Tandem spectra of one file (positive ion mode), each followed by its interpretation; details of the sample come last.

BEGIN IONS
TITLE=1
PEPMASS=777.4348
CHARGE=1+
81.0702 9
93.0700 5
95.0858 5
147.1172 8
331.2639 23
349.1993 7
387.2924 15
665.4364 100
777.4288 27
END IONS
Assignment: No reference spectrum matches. Formula: undetermined. Small ions: 147.1172 C11H15+, 81.0702 C6H9+. RT = 410 s

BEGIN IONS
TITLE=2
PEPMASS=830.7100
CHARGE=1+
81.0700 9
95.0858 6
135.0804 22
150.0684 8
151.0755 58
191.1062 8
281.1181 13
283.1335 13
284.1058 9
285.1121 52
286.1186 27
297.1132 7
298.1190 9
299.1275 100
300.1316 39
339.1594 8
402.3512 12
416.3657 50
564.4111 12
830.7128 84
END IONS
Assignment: Tentative composition C56H93O4+. The selected precursor is its M+1 isotope peak. Confidence 0.57. RT = 404 s

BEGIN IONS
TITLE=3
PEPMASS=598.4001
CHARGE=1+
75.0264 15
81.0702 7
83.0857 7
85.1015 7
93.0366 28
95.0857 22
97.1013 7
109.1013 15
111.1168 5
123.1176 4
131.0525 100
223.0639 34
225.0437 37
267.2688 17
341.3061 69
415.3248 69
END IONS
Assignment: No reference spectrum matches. Formula: undetermined. Small ions: 111.1168 C8H15+, 109.1013 C8H13+, 97.1013 C7H13+, 95.0857 C7H11+, 85.1015 C6H13+, 83.0857 C6H11+, 81.0702 C6H9+. RT = 388 s

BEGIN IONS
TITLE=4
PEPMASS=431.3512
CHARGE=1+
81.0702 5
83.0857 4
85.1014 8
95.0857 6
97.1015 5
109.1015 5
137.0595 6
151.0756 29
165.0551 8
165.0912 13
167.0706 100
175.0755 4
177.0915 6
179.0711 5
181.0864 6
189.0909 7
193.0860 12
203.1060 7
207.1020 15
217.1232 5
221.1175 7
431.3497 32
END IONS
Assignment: Ion C28H47O3+, likely [M+H]+ of C28H46O3; structure open. Class: Prenol lipids. Confidence 0.75. RT = 390 s.
Possible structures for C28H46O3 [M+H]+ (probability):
CC(=CCC1=C(O)C(C)=C(C)C(=O)C1=O)CCCC(C)CCCC(C)CCCC(C)C: 0.25
CC1=C(C)C2=C(CCC(C)(CCCC(C)CCCC(C)CCCC(C)C)O2)C(=O)C1=O: 0.19
2-hexadecyl-2,7,8-trimethyl-3,4-dihydrochromene-5,6-dione, CCCCCCCCCCCCCCCCC1(C)CCC2=C(O1)C(C)=C(C)C(=O)C2=O: 0.03
none of these: 0.53
Peak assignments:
m/z 81.0702 C6H9+
m/z 83.0857 C6H11+
m/z 85.1014 C6H13+
m/z 95.0857 C7H11+
m/z 97.1015 C7H13+
m/z 109.1015 C8H13+
m/z 137.0595 C8H9O2+
m/z 151.0756 C9H11O2+
m/z 165.0551 C9H9O3+
m/z 165.0912 C10H13O2+
m/z 167.0706 C9H11O3+
m/z 175.0755 C11H11O2+
m/z 177.0915 C11H13O2+
m/z 179.0711 C10H11O3+
m/z 181.0864 C10H13O3+
m/z 189.0909 C12H13O2+
m/z 193.0860 C11H13O3+
m/z 207.1020 C12H15O3+
m/z 217.1232 C14H17O2+
m/z 221.1175 C13H17O3+
m/z 431.3497 C28H47O3+ (precursor)

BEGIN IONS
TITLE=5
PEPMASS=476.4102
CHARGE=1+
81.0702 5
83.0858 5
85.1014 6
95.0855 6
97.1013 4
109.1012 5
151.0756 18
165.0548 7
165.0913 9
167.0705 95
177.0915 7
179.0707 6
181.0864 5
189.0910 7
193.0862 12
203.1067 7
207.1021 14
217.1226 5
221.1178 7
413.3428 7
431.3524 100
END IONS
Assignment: Tentative composition C30H54NO3+. The call may need more than this one scan. Confidence 0.60. RT = 392 s.
Peak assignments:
m/z 81.0702 C6H9+
m/z 83.0858 C6H11+
m/z 85.1014 C6H13+
m/z 95.0855 C7H11+
m/z 97.1013 C7H13+
m/z 109.1012 C8H13+
m/z 151.0756 C9H11O2+
m/z 165.0548 C9H9O3+
m/z 165.0913 C10H13O2+
m/z 167.0705 C9H11O3+
m/z 177.0915 C11H13O2+
m/z 179.0707 C10H11O3+
m/z 181.0864 C10H13O3+
m/z 189.0910 C12H13O2+
m/z 193.0862 C11H13O3+
m/z 203.1067 C13H15O2+
m/z 207.1021 C12H15O3+
m/z 217.1226 C14H17O2+
m/z 221.1178 C13H17O3+
m/z 413.3428 C28H45O2+ (C2H9NO lost)
m/z 431.3524 C28H47O3+ (C2H7N lost)

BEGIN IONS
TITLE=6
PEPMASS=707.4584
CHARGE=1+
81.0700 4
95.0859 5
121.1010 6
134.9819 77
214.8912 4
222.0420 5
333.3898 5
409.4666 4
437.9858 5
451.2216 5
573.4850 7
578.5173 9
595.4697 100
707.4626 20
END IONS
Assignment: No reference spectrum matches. Formula: undetermined. Small ions: 121.1010 C9H13+, 95.0859 C7H11+. RT = 389 s

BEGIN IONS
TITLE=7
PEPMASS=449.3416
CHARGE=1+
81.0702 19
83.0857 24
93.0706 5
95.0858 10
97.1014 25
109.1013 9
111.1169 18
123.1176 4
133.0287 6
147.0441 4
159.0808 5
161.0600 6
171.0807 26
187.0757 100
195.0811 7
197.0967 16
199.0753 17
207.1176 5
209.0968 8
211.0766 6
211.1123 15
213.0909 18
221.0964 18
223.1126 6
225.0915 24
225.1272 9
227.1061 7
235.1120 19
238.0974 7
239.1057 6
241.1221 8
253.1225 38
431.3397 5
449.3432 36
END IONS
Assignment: Ion C31H45O2+, likely [M+H]+ of C31H44O2; structure open. Class: Prenol lipids. Confidence 0.71. RT = 379 s.
Possible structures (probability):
CC(=CCC1=C(C)C(=O)c2ccccc2C1=O)CCC=C(C)CCCC(C)CCCC(C)C as [M+H]+: 0.30
CC1=C(C=CC(C)(O)CCCC(C)CCCC(C)CCCC(C)C)C(=O)c2ccccc2C1=O as [M+H-H2O]+: 0.04
none of these: 0.66
Peak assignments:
m/z 81.0702 C6H9+
m/z 83.0857 C6H11+
m/z 93.0706 C7H9+
m/z 95.0858 C7H11+
m/z 97.1014 C7H13+
m/z 109.1013 C8H13+
m/z 111.1169 C8H15+
m/z 123.1176 C9H15+
m/z 133.0287 C8H5O2+
m/z 147.0441 C9H7O2+
m/z 159.0808 C11H11O+
m/z 161.0600 C10H9O2+
m/z 171.0807 C12H11O+
m/z 187.0757 C12H11O2+
m/z 195.0811 C14H11O+
m/z 197.0967 C14H13O+
m/z 199.0753 C13H11O2+
m/z 207.1176 C16H15+
m/z 209.0968 C15H13O+
m/z 211.0766 C14H11O2+
m/z 211.1123 C15H15O+
m/z 213.0909 C14H13O2+
m/z 221.0964 C16H13O+
m/z 223.1126 C16H15O+
m/z 225.0915 C15H13O2+
m/z 225.1272 C16H17O+
m/z 227.1061 C15H15O2+
m/z 235.1120 C17H15O+
m/z 241.1221 C16H17O2+
m/z 253.1225 C17H17O2+
m/z 449.3432 C31H45O2+ (precursor)

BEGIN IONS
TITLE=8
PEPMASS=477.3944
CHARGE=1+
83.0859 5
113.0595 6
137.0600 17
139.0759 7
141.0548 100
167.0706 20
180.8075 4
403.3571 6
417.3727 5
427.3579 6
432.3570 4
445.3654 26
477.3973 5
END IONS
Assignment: Ion C30H53O4+, likely [M+H]+ of C30H52O4; structure open. Confidence 0.85. RT = 388 s.
Peak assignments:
m/z 83.0859 C6H11+
m/z 113.0595 C6H9O2+
m/z 137.0600 C8H9O2+
m/z 139.0759 C8H11O2+
m/z 141.0548 C7H9O3+
m/z 167.0706 C9H11O3+
m/z 403.3571 C27H47O2+ (C3H6O2 lost)
m/z 417.3727 C28H49O2+ (C2H4O2 lost)
m/z 427.3579 C29H47O2+ (CH6O2 lost)
m/z 477.3973 C30H53O4+ (precursor)

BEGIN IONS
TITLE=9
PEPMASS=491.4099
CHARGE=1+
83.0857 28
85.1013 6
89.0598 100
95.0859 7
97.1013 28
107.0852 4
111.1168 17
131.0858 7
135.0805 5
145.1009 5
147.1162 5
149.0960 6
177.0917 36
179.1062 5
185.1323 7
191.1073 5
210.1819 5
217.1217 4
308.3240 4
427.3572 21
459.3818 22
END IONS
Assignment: Tentative composition C31H55O4+. Confidence 0.65. RT = 396 s.
Peak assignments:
m/z 83.0857 C6H11+
m/z 85.1013 C6H13+
m/z 95.0859 C7H11+
m/z 97.1013 C7H13+
m/z 107.0852 C8H11+
m/z 111.1168 C8H15+
m/z 131.0858 C10H11+
m/z 135.0805 C9H11O+
m/z 145.1009 C11H13+
m/z 147.1162 C11H15+
m/z 149.0960 C10H13O+
m/z 177.0917 C11H13O2+
m/z 179.1062 C11H15O2+
m/z 185.1323 C14H17+
m/z 191.1073 C12H15O2+
m/z 217.1217 C14H17O2+
m/z 427.3572 C29H47O2+ (C2H8O2 lost)

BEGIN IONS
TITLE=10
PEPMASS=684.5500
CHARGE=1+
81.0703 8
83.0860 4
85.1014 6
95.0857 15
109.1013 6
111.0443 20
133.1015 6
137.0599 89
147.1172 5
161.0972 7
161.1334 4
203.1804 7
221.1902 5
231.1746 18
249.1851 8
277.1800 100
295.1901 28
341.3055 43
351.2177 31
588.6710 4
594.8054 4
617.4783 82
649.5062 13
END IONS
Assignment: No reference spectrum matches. Formula: undetermined. Small ions: 133.1015 C10H13+, 111.0443 C6H7O2+, 109.1013 C8H13+, 95.0857 C7H11+, 85.1014 C6H13+, 81.0703 C6H9+. RT = 394 s

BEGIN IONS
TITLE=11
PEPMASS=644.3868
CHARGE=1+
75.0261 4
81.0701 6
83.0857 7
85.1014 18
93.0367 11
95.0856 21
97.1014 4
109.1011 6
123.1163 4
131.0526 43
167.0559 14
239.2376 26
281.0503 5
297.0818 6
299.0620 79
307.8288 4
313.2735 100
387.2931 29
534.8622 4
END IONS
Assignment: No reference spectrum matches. Formula: undetermined. Small ions: 109.1011 C8H13+, 95.0856 C7H11+, 85.1014 C6H13+, 83.0857 C6H11+, 81.0701 C6H9+. RT = 385 s

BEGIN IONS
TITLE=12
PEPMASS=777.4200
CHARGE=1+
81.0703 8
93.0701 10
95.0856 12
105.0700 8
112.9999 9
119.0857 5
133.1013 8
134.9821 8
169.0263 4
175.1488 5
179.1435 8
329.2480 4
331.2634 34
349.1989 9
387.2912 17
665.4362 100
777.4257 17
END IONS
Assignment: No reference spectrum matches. Formula: undetermined. Small ions: 133.1013 C10H13+, 105.0700 C8H9+, 95.0856 C7H11+, 93.0701 C7H9+, 81.0703 C6H9+. RT = 404 s

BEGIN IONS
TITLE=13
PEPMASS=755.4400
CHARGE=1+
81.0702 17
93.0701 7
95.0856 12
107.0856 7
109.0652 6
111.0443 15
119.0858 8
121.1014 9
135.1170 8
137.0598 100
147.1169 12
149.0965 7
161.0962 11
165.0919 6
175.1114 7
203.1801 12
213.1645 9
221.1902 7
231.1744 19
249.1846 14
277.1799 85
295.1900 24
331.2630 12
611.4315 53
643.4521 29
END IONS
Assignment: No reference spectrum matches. Candidate ion formulas, none certain: C43H63O11+ 0.32. Small ions: 165.0919 C10H13O2+, 149.0965 C10H13O+, 147.1169 C11H15+, 135.1170 C10H15+, 121.1014 C9H13+, 119.0858 C9H11+, 111.0443 C6H7O2+, 109.0652 C7H9O+, 107.0856 C8H11+, 95.0856 C7H11+, 93.0701 C7H9+, 81.0702 C6H9+. RT = 407 s

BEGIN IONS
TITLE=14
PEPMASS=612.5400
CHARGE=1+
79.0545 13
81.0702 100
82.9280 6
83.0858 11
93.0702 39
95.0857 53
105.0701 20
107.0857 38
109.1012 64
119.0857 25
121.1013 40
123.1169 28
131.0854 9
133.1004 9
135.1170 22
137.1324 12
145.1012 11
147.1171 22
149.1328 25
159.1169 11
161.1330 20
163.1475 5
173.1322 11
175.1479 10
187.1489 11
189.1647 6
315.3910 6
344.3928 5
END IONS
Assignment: Tentative composition C40H70NO3+. Confidence 0.50. RT = 390 s.
Peak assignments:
m/z 79.0545 C6H7+
m/z 81.0702 C6H9+
m/z 83.0858 C6H11+
m/z 93.0702 C7H9+
m/z 95.0857 C7H11+
m/z 105.0701 C8H9+
m/z 107.0857 C8H11+
m/z 109.1012 C8H13+
m/z 119.0857 C9H11+
m/z 121.1013 C9H13+
m/z 123.1169 C9H15+
m/z 131.0854 C10H11+
m/z 133.1004 C10H13+
m/z 135.1170 C10H15+
m/z 137.1324 C10H17+
m/z 145.1012 C11H13+
m/z 147.1171 C11H15+
m/z 149.1328 C11H17+
m/z 159.1169 C12H15+
m/z 161.1330 C12H17+
m/z 163.1475 C12H19+
m/z 173.1322 C13H17+
m/z 175.1479 C13H19+
m/z 187.1489 C14H19+
m/z 189.1647 C14H21+

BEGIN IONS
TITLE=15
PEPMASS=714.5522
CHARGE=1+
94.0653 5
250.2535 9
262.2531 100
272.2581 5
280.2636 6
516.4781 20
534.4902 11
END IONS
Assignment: A weak lead: HexCer 34:2;O3, C40H75NO9, [M+H]+. Confidence 0.63. RT = 380 s.
Peak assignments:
m/z 94.0653 C6H8N+
m/z 250.2535 C17H32N+
m/z 262.2531 C18H32N+
m/z 272.2581 C16H34NO2+
m/z 280.2636 C18H34NO+
m/z 516.4781 C34H62NO2+
m/z 534.4902 C34H64NO3+

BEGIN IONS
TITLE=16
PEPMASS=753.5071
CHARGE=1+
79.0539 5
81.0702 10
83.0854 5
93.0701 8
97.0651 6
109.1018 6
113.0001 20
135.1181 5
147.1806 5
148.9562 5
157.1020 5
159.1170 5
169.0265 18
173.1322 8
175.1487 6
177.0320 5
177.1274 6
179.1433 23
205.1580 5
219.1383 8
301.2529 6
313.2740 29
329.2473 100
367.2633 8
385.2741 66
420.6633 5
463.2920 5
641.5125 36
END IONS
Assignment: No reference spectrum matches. Candidate ion formulas, none certain: C42H74O9P+ 0.46. Small ions: 173.1322 C13H17+, 109.1018 C8H13+, 97.0651 C6H9O+, 93.0701 C7H9+, 83.0854 C6H11+, 81.0702 C6H9+. RT = 382 s

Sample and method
Organism or sample type: Cucumis melo (melon)
Acquired on: Q Exactive
Time: 5 days
Treatment: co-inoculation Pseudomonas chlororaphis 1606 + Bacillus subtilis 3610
Material: leaves
Dataset: bacterized leaves
